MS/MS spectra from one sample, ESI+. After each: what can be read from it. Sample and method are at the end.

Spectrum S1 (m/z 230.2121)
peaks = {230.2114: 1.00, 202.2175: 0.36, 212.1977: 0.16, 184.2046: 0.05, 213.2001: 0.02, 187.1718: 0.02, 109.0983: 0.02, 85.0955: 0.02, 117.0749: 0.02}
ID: Ion formula C13H28NO2+; adduct and structure open. A better scan would help confirm this. Retention time: 3.7 min.

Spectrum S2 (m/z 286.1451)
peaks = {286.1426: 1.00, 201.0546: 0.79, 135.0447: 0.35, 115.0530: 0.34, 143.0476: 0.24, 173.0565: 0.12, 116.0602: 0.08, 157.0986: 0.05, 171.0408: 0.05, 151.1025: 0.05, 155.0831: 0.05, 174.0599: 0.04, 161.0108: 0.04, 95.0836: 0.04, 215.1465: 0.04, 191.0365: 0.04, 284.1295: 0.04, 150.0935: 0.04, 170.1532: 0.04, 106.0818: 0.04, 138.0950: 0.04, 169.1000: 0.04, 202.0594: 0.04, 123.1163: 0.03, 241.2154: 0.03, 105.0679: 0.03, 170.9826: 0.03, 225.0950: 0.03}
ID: Ion formula C17H20NO3+; adduct and structure open. A better scan would help confirm this. (p = 0.92). Retention time: 3.7 min.
Peak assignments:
  123.1163: C9H15+
  135.0447: C8H7O2+
  201.0546: C12H9O3+ (loss of C5H11N)
  286.1426: C17H20NO3+ precursor

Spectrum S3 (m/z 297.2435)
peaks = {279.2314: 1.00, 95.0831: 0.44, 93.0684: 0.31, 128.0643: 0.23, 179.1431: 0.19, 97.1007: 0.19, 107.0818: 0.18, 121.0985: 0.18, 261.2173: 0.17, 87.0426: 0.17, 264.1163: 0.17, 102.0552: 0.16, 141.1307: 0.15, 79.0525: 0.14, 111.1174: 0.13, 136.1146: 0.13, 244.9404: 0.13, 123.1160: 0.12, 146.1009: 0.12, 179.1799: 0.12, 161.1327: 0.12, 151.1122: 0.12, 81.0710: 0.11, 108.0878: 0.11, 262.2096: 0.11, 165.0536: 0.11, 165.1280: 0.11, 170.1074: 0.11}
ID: Ion formula C18H33O3+; adduct and structure open. Some main peaks are unassigned, so the spectrum may be mixed. Retention time: 3.8 min.

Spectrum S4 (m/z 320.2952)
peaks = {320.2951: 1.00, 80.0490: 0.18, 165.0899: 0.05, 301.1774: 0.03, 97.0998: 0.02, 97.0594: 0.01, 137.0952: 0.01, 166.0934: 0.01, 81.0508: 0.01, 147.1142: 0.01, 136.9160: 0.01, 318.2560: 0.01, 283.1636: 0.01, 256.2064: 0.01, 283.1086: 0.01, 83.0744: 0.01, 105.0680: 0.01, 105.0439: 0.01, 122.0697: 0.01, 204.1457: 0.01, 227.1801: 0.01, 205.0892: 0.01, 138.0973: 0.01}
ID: Ion formula probably C21H38NO+. (p = 0.55). Retention time: 3.8 min.
Peak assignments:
  80.0490: C5H6N+
  137.0952: C9H13O+
  320.2951: C21H38NO+ precursor

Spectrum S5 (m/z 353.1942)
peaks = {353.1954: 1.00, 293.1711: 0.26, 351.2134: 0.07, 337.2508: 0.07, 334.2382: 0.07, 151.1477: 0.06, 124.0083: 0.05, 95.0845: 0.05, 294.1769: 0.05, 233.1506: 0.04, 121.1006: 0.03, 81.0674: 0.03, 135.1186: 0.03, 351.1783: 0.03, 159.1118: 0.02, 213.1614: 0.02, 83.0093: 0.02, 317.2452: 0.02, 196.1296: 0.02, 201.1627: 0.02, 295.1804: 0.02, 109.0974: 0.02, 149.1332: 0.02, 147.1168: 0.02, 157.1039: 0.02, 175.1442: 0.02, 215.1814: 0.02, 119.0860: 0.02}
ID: By mass alone: 151.1477 C11H19+, 147.1168 C11H15+, 121.1006 C9H13+, 119.0860 C9H11+. Retention time: 3.9 min.

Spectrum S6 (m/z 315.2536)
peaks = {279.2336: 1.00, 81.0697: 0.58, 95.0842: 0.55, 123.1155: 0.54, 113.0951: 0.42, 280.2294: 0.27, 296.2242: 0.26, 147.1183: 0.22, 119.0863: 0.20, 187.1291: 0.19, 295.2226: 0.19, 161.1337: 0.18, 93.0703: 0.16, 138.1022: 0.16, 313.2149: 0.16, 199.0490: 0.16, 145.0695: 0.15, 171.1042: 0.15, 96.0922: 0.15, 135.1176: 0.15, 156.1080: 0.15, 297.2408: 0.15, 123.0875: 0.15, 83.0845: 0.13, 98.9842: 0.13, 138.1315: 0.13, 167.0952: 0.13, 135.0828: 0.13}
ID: Ion formula C18H35O4+; adduct and structure open. Retention time: 3.7 min.

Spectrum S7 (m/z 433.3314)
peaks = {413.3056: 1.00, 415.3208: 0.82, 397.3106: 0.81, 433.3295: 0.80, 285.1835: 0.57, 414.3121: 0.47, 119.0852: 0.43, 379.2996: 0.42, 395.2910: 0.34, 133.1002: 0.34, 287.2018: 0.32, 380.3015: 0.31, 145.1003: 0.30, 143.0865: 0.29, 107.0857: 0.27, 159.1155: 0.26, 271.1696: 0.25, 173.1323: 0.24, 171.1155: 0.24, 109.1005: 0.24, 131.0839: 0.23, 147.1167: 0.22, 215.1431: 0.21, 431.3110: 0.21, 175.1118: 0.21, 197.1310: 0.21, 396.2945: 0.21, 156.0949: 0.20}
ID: Ion formula C27H45O4+; adduct and structure open. Retention time: 3.7 min.

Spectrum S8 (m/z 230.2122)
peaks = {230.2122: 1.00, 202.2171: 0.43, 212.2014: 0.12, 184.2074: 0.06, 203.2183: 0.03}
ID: Likely formula C13H27NO2 ([M+H]+, ion C13H28NO2+). A better scan would help confirm this. (p = 0.89). Retention time: 3.7 min.
Peak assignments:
  202.2171: C12H28NO+ (loss of CO)
  212.2014: C13H26NO+ (loss of H2O)
  230.2122: C13H28NO2+ precursor

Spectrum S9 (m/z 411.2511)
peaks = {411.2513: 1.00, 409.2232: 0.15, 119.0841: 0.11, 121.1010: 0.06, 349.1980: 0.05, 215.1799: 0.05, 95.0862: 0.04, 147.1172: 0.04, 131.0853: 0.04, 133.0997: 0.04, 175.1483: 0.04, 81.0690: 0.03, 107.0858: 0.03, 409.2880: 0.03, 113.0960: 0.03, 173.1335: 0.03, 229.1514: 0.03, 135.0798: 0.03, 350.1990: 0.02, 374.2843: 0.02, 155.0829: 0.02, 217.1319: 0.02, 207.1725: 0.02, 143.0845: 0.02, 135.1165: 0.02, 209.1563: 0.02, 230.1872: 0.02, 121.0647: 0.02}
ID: Ion formula probably C24H36NaO4+. Retention time: 3.7 min.

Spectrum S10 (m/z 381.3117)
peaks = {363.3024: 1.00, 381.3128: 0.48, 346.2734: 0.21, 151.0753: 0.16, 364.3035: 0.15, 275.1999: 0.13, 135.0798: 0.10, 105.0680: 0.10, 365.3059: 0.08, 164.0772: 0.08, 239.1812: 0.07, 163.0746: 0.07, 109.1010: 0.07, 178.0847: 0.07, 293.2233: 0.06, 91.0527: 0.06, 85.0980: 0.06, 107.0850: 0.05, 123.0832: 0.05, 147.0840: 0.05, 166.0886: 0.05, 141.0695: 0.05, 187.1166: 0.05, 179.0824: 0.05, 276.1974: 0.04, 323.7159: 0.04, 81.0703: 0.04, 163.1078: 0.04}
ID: Ion formula probably C22H41N2O3+. Retention time: 3.8 min.

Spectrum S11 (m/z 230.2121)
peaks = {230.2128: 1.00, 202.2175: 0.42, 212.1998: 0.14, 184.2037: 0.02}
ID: Ion formula C13H28NO2+; adduct and structure open. A better scan would help confirm this. Retention time: 3.7 min.

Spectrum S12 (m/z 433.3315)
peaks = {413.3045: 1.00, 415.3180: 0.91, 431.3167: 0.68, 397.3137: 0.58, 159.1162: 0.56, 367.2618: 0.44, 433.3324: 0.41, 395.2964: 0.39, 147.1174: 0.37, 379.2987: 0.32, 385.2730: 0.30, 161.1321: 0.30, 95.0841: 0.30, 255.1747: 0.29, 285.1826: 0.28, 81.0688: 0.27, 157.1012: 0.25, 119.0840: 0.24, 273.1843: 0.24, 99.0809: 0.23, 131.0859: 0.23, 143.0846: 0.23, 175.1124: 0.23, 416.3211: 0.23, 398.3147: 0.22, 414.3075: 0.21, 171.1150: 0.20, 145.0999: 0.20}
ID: Ion formula C27H45O4+; adduct and structure open. Retention time: 3.7 min.

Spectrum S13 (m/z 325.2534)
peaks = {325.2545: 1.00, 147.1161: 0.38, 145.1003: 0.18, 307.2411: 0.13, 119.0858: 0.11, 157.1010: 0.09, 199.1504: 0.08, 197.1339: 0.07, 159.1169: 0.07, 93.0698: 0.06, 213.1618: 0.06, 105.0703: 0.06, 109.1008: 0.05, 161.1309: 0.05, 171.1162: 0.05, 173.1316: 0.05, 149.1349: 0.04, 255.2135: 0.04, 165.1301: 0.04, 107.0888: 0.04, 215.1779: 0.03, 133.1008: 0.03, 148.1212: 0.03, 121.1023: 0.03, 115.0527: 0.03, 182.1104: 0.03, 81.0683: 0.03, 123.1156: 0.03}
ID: Formula candidates: C23H33O+ (63% of fragment height). Under C23H33O+: fragment formulas: 307.2411 C23H31+, 173.1316 C13H17+, 171.1162 C13H15+, 159.1169 C12H15+, 157.1010 C12H13+, 147.1161 C11H15+, 145.1003 C11H13+, 133.1008 C10H13+, 119.0858 C9H11+, 109.1008 C8H13+, 105.0703 C8H9+, 93.0698 C7H9+. Losses from the precursor: H2O to 307.2411. Retention time: 3.6 min.

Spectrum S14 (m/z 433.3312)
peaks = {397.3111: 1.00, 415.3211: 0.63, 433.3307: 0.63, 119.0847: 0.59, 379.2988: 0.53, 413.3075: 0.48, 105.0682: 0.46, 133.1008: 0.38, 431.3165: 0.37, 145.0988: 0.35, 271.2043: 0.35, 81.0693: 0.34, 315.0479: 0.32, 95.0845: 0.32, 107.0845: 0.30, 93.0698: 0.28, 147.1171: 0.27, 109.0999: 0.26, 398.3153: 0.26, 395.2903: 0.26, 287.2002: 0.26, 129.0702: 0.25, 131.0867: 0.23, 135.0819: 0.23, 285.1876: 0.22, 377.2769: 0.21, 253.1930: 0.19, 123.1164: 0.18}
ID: Ion formula C27H45O4+; adduct and structure open. Retention time: 3.7 min.

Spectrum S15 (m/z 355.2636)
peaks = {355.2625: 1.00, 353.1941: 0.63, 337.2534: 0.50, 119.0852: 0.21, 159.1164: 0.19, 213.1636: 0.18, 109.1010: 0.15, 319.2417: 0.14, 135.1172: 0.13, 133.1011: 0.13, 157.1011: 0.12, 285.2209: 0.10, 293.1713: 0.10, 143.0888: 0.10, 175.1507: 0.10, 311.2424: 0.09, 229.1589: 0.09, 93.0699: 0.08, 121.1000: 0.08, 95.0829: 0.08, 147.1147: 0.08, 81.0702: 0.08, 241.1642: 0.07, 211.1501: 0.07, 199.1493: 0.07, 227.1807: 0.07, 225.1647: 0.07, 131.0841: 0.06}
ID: Ion formula probably C24H35O2+. (p = 0.53). Retention time: 3.9 min.
Peak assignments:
  81.0702: C6H9+
  93.0699: C7H9+
  109.1010: C8H13+
  119.0852: C9H11+
  133.1011: C10H13+
  135.1172: C10H15+
  157.1011: C12H13+
  159.1164: C12H15+
  213.1636: C16H21+
  229.1589: C16H21O+
  285.2209: C20H29O+ (loss of C4H6O)
  319.2417: C24H31+ (loss of 2 H2O)
  337.2534: C24H33O+ (loss of H2O)
  355.2625: C24H35O2+ precursor

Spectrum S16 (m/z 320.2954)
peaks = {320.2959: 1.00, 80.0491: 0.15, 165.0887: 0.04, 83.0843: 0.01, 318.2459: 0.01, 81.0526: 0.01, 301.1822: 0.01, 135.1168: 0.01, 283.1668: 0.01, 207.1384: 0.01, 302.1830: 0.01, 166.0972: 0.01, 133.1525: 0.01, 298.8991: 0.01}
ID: Ion formula probably C21H38NO+. A better scan would help confirm this. (p = 0.89). Retention time: 3.8 min.
Peak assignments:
  80.0491: C5H6N+
  135.1168: C10H15+
  320.2959: C21H38NO+ precursor

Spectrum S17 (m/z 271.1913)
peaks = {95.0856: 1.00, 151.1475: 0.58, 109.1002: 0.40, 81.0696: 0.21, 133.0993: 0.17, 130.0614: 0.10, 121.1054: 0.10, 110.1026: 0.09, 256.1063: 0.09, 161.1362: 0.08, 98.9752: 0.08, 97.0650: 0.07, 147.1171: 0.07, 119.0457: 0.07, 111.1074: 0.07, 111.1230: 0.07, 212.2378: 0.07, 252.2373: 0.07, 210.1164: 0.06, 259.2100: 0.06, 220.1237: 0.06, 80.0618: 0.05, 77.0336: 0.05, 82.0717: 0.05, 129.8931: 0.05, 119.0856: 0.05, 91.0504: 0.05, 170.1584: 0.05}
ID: Ion formula probably C15H27O4+. (p = 0.90). Retention time: 3.9 min.
Peak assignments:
  81.0696: C6H9+
  95.0856: C7H11+
  97.0650: C6H9O+
  109.1002: C8H13+
  119.0856: C9H11+
  147.1171: C11H15+
  151.1475: C11H19+

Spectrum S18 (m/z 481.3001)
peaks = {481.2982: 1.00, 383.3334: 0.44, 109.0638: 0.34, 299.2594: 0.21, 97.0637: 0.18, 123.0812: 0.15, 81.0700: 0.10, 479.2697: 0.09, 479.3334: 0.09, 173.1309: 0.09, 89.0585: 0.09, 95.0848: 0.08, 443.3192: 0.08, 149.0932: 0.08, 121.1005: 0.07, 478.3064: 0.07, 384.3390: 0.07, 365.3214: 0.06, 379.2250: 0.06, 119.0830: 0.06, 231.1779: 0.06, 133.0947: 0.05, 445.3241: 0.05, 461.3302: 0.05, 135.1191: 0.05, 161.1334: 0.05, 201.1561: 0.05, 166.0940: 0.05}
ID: Ion formula C27H45O5S+; adduct and structure open. A better scan would help confirm this. Retention time: 3.8 min.

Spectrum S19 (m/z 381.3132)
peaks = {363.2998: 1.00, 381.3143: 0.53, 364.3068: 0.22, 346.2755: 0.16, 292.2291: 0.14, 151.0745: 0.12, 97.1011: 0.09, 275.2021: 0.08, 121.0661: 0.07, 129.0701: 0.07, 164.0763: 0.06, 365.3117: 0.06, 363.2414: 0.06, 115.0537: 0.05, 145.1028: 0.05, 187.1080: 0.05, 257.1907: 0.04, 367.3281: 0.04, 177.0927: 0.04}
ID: Formula candidates: C22H41N2O3+ (46% of fragment height). Losses from the precursor: H2O + NH3 to 346.2755. By mass alone: 129.0701 C10H9+, 115.0537 C9H7+, 97.1011 C7H13+. Retention time: 3.8 min.

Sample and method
Sample origin: Homo sapiens
Mass spectrometer: maXis
Preparation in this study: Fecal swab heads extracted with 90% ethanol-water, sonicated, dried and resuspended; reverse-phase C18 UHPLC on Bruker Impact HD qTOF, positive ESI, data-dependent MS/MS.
This injection: material: feces (swab extract); extract: 90% ethanol-water
Project: AMG Veg 500 09222016
